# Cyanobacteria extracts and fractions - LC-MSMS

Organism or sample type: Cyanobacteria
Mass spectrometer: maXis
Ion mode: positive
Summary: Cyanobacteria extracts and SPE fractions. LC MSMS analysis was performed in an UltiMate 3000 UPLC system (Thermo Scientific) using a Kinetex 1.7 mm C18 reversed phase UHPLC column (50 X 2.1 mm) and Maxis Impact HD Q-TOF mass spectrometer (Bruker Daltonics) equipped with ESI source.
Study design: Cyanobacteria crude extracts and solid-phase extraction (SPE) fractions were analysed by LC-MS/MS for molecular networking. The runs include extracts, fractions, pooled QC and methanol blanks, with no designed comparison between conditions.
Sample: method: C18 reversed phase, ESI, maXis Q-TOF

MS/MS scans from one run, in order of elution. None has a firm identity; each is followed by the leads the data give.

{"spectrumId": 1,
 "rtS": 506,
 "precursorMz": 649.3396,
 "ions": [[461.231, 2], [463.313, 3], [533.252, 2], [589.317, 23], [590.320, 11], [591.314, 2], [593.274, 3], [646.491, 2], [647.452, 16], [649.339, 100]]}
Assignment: Precursor loses C4H8 to 593.274, C2H4O2 to 589.317.

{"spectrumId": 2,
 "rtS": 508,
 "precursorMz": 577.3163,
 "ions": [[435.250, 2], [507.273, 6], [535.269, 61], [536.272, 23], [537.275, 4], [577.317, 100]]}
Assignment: Precursor loses C3H6 to 535.269. Candidate ion formulas, none certain: C33H46NaO7+ (score 0.12, explains 91%).

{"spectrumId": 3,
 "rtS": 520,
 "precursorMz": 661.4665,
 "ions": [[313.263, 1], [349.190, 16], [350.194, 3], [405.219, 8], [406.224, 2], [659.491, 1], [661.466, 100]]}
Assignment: C37H66NaO8+; most likely C37H66O8 as [M+Na]+. No structure assigned. Class: Fatty Acyls.
Ranked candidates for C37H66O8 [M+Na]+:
- CCCCCCCCCCCCCCCC(=O)OCC(O)COC(=O)CC=CCC1C(O)CC(O)C1C=CC(O)CCCCC 0.18
- CCCCCC(O)C=CC1C(O)CC(O)C1CC=CCC(=O)OCC(O)COC(=O)CCCCCCCCCCCCC(C)C 0.13
- CCCCCCCCCCCCCCCC(=O)OCC(CO)OC(=O)CC=CCC1C(O)CC(O)C1C=CC(O)CCCCC 0.05
- CCCCCCCCCCCCCCCC(=O)OC(CO)COC(=O)CC=CCC1C(O)CC(O)C1C=CC(O)CCCCC 0.04
- CCCCCC(O)C=CC1C(O)CC(O)C1CC=CCC(=O)OCC(CO)OC(=O)CCCCCCCCCCCCC(C)C 0.03
- other 0.57
